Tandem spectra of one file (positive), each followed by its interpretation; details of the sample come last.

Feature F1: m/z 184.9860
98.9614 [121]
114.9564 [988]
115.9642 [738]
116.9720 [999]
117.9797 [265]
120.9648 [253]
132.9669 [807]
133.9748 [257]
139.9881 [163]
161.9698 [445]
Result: Reads as inorganic or metal-containing ion. Retention time: 1130 s.

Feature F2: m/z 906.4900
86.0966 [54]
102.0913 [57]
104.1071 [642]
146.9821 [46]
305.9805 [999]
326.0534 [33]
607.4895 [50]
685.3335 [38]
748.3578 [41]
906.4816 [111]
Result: By mass alone: 104.1071 C5H14NO+, 86.0966 C5H12N+. Possible markers: 104.1071 (choline). Retention time: 1178 s.

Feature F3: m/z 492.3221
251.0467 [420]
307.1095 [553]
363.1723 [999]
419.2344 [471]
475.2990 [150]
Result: [M+NH4]+ of C28H43O4P; best candidate, uncertain: bis(2,4-ditert-butylphenyl) hydrogen phosphate, CC(C)(C)c1ccc(OP(=O)(O)Oc2ccc(C(C)(C)C)cc2C(C)(C)C)c(C(C)(C)C)c1. Likely class: Organic phosphoric acids and derivatives. Retention time: 1099 s.
Ranked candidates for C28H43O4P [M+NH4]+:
- bis(2,4-ditert-butylphenyl) hydrogen phosphate, CC(C)(C)c1ccc(OP(=O)(O)Oc2ccc(C(C)(C)C)cc2C(C)(C)C)c(C(C)(C)C)c1 0.64
- bis(2,6-ditert-butylphenyl) hydrogen phosphate, CC(C)(C)c1cccc(C(C)(C)C)c1OP(=O)(O)Oc1c(C(C)(C)C)cccc1C(C)(C)C 0.04
- bis(3,5-ditert-butylphenyl) hydrogen phosphate, CC(C)(C)c1cc(OP(=O)(O)Oc2cc(C(C)(C)C)cc(C(C)(C)C)c2)cc(C(C)(C)C)c1 0.03
- something else 0.29
Assigned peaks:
- m/z 251.0467 C12H12O4P+
- m/z 307.1095 C16H20O4P+ (C12H27N lost)
- m/z 363.1723 C20H28O4P+ (C8H19N lost)
- m/z 419.2344 C24H36O4P+ (C4H11N lost)
- m/z 475.2990 C28H44O4P+ (NH3 lost)

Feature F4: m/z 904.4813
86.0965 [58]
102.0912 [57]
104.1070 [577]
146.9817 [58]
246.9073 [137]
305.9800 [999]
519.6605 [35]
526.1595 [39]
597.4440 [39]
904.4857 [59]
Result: By mass alone: 104.1070 C5H14NO+, 86.0965 C5H12N+. Possible markers: 104.1070 (choline). Retention time: 1088 s.

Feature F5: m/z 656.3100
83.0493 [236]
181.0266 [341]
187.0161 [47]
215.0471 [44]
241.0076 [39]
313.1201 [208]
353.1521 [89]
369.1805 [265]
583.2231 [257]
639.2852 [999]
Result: Precursor loses NH3 to 639.2852. Candidate ion formulas, none certain: C38H43FN3O6+ 0.11. Retention time: 1094 s.

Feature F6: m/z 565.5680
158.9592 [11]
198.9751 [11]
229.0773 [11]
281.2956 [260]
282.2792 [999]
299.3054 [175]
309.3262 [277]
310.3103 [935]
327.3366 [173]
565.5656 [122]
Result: [M+H]+ of C36H72N2O2; a weak lead is N-[2-(hexadecanoylamino)ethyl]octadecanamide, CCCCCCCCCCCCCCCCCC(=O)NCCNC(=O)CCCCCCCCCCCCCCC or something close to it. Likely class: Fatty Acyls. Retention time: 1173 s.
Ranked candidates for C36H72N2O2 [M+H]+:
- N-[2-(hexadecanoylamino)ethyl]octadecanamide, CCCCCCCCCCCCCCCCCC(=O)NCCNC(=O)CCCCCCCCCCCCCCC 0.51
- something else 0.49
Assigned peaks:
- m/z 281.2956 C18H37N2+
- m/z 282.2792 C18H36NO+
- m/z 299.3054 C18H39N2O+
- m/z 309.3262 C20H41N2+
- m/z 310.3103 C20H40NO+
- m/z 327.3366 C20H43N2O+
- m/z 565.5656 C36H73N2O2+ (precursor)

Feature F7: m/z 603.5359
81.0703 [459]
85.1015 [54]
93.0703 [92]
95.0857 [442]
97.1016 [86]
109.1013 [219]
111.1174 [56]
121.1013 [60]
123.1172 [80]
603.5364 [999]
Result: Likely formula C39H72O5 ([M+H-H2O]+, ion C39H71O4+). Likely class: Glycerolipids. Retention time: 1158 s.
Assigned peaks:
- m/z 81.0703 C6H9+
- m/z 85.1015 C6H13+
- m/z 93.0703 C7H9+
- m/z 95.0857 C7H11+
- m/z 97.1016 C7H13+
- m/z 109.1013 C8H13+
- m/z 111.1174 C8H15+
- m/z 121.1013 C9H13+
- m/z 123.1172 C9H15+
- m/z 603.5364 C39H71O4+ (precursor)

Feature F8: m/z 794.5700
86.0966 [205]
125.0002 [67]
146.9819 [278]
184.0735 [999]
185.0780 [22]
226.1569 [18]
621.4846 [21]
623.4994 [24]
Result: Best ion formula, uncertain: C45H81NO8P+. Retention time: 1148 s.
Assigned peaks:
- m/z 86.0966 C5H12N+
- m/z 125.0002 C2H6O4P+
- m/z 184.0735 C5H15NO4P+

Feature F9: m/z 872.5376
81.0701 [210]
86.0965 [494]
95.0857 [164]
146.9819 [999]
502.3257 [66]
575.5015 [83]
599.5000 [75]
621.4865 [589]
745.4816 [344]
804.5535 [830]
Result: By mass alone: 95.0857 C7H11+, 86.0965 C5H12N+, 81.0701 C6H9+. Possible markers: 86.0965 (leucine or isoleucine immonium). Retention time: 1094 s.

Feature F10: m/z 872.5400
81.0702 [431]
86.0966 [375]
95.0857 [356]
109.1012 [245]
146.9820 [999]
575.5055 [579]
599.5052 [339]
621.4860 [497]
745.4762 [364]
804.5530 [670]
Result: By mass alone: 109.1012 C8H13+, 95.0857 C7H11+, 86.0966 C5H12N+, 81.0702 C6H9+. Possible markers: 86.0966 (leucine or isoleucine immonium). Retention time: 1148 s.

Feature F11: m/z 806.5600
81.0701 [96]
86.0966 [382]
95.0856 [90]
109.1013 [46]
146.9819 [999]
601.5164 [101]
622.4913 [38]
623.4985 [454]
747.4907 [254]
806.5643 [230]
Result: Tentatively the lipid PC 36:4 (C44H80NO8P, [M+Na]+). What was isolated is the M+2 isotope of that ion. Retention time: 1110 s.

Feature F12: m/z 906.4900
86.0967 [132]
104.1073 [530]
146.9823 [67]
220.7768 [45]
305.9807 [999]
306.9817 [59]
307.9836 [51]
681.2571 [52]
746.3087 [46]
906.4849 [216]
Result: By mass alone: 104.1073 C5H14NO+, 86.0967 C5H12N+. Possible markers: 104.1073 (choline). Retention time: 1142 s.

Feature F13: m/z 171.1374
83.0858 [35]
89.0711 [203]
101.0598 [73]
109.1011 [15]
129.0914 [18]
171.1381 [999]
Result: Likely formula C10H18O2 ([M+H]+, ion C10H19O2+). Retention time: 1128 s.

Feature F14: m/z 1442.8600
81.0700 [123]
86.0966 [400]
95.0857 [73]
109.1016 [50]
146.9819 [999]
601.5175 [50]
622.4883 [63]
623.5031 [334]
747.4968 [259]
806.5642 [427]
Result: By mass alone: 109.1016 C8H13+, 95.0857 C7H11+, 86.0966 C5H12N+, 81.0700 C6H9+. Possible markers: 86.0966 (leucine or isoleucine immonium). Retention time: 1145 s.

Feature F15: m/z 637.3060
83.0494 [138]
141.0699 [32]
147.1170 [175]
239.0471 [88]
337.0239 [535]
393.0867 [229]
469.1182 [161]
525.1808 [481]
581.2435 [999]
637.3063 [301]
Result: Best ion formula, uncertain: C33H51O8P2+. Likely class: Organic phosphoric acids and derivatives. Retention time: 1145 s.
Assigned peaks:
- m/z 83.0494 C5H7O+
- m/z 147.1170 C11H15+
- m/z 239.0471 C11H12O4P+
- m/z 337.0239 C11H15O8P2+
- m/z 393.0867 C15H23O8P2+
- m/z 469.1182 C21H27O8P2+ (C12H24 lost)
- m/z 525.1808 C25H35O8P2+ (C8H16 lost)
- m/z 581.2435 C29H43O8P2+ (C4H8 lost)
- m/z 637.3063 C33H51O8P2+ (precursor)

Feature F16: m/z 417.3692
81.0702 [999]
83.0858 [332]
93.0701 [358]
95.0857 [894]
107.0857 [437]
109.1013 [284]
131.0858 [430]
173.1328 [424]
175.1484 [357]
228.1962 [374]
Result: By mass alone: 173.1328 C13H17+, 131.0858 C10H11+, 109.1013 C8H13+, 107.0857 C8H11+, 95.0857 C7H11+, 93.0701 C7H9+, 83.0858 C6H11+, 81.0702 C6H9+. Candidate ion formulas, none certain: C23H49N2O4+ 0.46. Retention time: 1160 s.

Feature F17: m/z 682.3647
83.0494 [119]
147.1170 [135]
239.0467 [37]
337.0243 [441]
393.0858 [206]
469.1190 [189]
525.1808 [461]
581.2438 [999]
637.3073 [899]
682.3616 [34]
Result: Precursor loses C2H7N to 637.3073. By mass alone: 147.1170 C11H15+. Retention time: 1144 s.

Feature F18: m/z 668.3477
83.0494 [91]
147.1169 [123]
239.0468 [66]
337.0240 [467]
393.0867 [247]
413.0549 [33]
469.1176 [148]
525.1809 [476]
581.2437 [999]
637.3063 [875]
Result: Precursor loses CH5N to 637.3063. By mass alone: 147.1169 C11H15+. Retention time: 1143 s.

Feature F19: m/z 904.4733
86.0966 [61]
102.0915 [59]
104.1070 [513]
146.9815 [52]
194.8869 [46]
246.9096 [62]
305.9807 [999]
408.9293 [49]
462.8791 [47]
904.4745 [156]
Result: By mass alone: 104.1070 C5H14NO+, 86.0966 C5H12N+. Possible markers: 104.1070 (choline). Retention time: 1132 s.

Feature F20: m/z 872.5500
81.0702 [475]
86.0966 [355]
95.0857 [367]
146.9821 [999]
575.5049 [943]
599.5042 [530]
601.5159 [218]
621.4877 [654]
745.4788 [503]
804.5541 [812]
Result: By mass alone: 95.0857 C7H11+, 86.0966 C5H12N+, 81.0702 C6H9+. Retention time: 1147 s.

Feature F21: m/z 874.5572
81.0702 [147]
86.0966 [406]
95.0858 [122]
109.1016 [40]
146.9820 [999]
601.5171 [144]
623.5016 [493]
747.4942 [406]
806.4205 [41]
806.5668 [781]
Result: By mass alone: 95.0858 C7H11+, 86.0966 C5H12N+, 81.0702 C6H9+. Possible markers: 86.0966 (leucine or isoleucine immonium). Retention time: 1148 s.

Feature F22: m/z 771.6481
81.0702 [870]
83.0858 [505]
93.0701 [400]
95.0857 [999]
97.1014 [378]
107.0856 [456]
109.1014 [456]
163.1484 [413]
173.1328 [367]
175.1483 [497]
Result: By mass alone: 173.1328 C13H17+, 163.1484 C12H19+, 109.1014 C8H13+, 107.0856 C8H11+, 97.1014 C7H13+, 95.0857 C7H11+, 93.0701 C7H9+, 83.0858 C6H11+, 81.0702 C6H9+. Retention time: 1169 s.

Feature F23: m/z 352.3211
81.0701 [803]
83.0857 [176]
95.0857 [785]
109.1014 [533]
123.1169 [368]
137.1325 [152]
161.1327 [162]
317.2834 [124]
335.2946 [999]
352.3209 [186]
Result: Tentatively the lipid FA 22:3 (C22H38O2, [M+NH4]+). Retention time: 1112 s.
Assigned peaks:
- m/z 81.0701 C6H9+
- m/z 83.0857 C6H11+
- m/z 95.0857 C7H11+
- m/z 109.1014 C8H13+
- m/z 123.1169 C9H15+
- m/z 137.1325 C10H17+
- m/z 161.1327 C12H17+ (C10H25NO2 lost)
- m/z 317.2834 C22H37O+ (H2O + NH3 lost)
- m/z 335.2946 C22H39O2+ (NH3 lost)
- m/z 352.3209 C22H42NO2+ (precursor)

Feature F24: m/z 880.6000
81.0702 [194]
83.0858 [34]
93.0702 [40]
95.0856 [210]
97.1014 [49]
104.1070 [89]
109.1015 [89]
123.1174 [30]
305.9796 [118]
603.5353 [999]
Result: Best ion formula, uncertain: C47H88NNaO10P+. This ion alone may not settle the call. Retention time: 1168 s.
Assigned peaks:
- m/z 81.0702 C6H9+
- m/z 93.0702 C7H9+
- m/z 95.0856 C7H11+
- m/z 97.1014 C7H13+
- m/z 104.1070 C5H14NO+
- m/z 109.1015 C8H13+

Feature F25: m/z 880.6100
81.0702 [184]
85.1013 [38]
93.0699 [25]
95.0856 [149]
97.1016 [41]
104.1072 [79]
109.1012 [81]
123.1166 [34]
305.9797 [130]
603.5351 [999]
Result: Best ion formula, uncertain: C47H88NNaO10P+. This ion alone may not settle the call. Retention time: 1164 s.
Assigned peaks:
- m/z 81.0702 C6H9+
- m/z 95.0856 C7H11+
- m/z 97.1016 C7H13+
- m/z 104.1072 C5H14NO+
- m/z 109.1012 C8H13+

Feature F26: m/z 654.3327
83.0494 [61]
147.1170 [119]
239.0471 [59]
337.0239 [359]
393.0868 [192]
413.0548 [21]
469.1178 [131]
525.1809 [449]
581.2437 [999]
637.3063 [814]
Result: [M+NH4]+ of C33H50O8P2; best candidate, uncertain: CC(C)(C)c1ccc(OP2(=O)OCC3(CO2)COP(=O)(Oc2ccc(C(C)(C)C)cc2C(C)(C)C)OC3)c(C(C)(C)C)c1. Likely class: Organic phosphoric acids and derivatives. Retention time: 1145 s.
Ranked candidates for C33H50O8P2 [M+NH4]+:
- CC(C)(C)c1ccc(OP2(=O)OCC3(CO2)COP(=O)(Oc2ccc(C(C)(C)C)cc2C(C)(C)C)OC3)c(C(C)(C)C)c1 0.66
- something else 0.34
Assigned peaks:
- m/z 83.0494 C5H7O+
- m/z 147.1170 C11H15+
- m/z 239.0471 C11H12O4P+
- m/z 337.0239 C11H15O8P2+
- m/z 393.0868 C15H23O8P2+
- m/z 469.1178 C21H27O8P2+ (C12H27N lost)
- m/z 525.1809 C25H35O8P2+ (C8H19N lost)
- m/z 581.2437 C29H43O8P2+ (C4H11N lost)
- m/z 637.3063 C33H51O8P2+ (NH3 lost)

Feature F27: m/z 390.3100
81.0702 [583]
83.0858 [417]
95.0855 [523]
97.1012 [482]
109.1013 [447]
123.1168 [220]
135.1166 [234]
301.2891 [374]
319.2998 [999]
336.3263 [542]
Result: By mass alone: 135.1166 C10H15+, 123.1168 C9H15+, 109.1013 C8H13+, 97.1012 C7H13+, 95.0855 C7H11+, 83.0858 C6H11+, 81.0702 C6H9+. Retention time: 1124 s.

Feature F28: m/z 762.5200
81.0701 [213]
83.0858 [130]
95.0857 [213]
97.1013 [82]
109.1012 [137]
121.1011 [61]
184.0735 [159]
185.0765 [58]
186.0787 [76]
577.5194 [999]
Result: By mass alone: 121.1011 C9H13+, 109.1012 C8H13+, 97.1013 C7H13+, 95.0857 C7H11+, 83.0858 C6H11+, 81.0701 C6H9+. Retention time: 1123 s.

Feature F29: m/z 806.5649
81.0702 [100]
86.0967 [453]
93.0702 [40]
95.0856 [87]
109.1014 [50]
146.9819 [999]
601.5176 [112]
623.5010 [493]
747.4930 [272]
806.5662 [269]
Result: Likely formula C44H82NO8P ([M+Na]+, ion C44H82NNaO8P+). Likely class: Glycerophospholipids. Retention time: 1145 s.
Assigned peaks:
- m/z 81.0702 C6H9+
- m/z 86.0967 C5H12N+
- m/z 95.0856 C7H11+
- m/z 109.1014 C8H13+
- m/z 146.9819 C2H5NaO4P+
- m/z 747.4930 C41H73NaO8P+ (C3H9N lost)
- m/z 806.5662 C44H82NNaO8P+ (precursor)

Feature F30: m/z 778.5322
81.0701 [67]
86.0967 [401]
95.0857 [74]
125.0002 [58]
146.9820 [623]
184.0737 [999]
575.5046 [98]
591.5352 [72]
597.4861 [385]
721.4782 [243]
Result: Best ion formula, uncertain: C42H78NNaO8P+. A better scan would help confirm this. Retention time: 1139 s.
Assigned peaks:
- m/z 81.0701 C6H9+
- m/z 86.0967 C5H12N+
- m/z 95.0857 C7H11+
- m/z 146.9820 C2H5NaO4P+
- m/z 721.4782 C39H71NaO8P+ (C3H7N lost)

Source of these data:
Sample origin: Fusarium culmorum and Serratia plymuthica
MS platform: Q-Exactive
Preparation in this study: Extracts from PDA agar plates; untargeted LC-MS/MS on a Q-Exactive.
Sample: medium: PDA agar; treatment: co-culture interaction zone
Title: Fusarium - Serratia Interaction
Tags: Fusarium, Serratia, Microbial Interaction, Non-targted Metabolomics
